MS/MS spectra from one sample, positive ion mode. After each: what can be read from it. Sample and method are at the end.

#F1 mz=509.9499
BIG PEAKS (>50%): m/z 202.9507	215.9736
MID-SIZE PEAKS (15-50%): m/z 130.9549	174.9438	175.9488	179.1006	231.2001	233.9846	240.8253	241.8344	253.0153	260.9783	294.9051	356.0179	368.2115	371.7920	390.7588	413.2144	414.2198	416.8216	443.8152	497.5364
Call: Likely inorganic or metal-containing ion. (p = 0.65). It comes off at 215 s.

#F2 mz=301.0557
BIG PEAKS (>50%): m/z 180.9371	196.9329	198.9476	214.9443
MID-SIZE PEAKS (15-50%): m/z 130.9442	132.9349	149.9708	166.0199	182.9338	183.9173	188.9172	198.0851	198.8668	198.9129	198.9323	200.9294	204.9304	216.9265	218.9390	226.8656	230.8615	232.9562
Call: Likely inorganic or metal-containing ion. (p = 0.65). It comes off at 339 s.

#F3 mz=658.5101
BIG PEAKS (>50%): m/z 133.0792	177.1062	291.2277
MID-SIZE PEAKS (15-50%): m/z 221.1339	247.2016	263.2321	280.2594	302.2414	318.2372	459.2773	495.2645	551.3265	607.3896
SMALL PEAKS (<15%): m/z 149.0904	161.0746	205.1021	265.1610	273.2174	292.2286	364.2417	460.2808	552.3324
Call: Tentative composition C33H72NO11+. This spectrum alone may not be enough to confirm it. Much of the strong signal is not assigned to this ion. It comes off at 637 s.

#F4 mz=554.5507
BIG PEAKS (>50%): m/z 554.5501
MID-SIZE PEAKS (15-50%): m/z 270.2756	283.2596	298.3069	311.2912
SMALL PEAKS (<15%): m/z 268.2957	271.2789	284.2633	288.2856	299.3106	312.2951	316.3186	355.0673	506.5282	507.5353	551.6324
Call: Ion formula C35H72NO3+; adduct and structure open. Much of the strong signal is not assigned to this ion. It comes off at 709 s.

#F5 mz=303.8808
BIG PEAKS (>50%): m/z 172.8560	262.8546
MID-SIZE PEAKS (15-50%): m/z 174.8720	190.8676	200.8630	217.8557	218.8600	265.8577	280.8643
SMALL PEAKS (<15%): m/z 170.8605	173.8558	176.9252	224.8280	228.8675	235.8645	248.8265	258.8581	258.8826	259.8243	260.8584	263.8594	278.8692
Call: Likely inorganic or metal-containing ion. (p = 0.80). It comes off at 872 s.

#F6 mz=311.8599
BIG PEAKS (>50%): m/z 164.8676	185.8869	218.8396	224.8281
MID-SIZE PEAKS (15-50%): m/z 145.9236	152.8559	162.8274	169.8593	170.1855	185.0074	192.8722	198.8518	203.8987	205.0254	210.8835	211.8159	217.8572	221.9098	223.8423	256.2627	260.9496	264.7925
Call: Likely inorganic or metal-containing ion. (p = 0.65). It comes off at 903 s.

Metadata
Sample origin: Aspergillus nidulans
Acquired on: impact II
Strain: FGSC A4
Method: Bruker impact II
Medium: AF6
Data set: Aspergillus nidulans FGSC A4 in different media
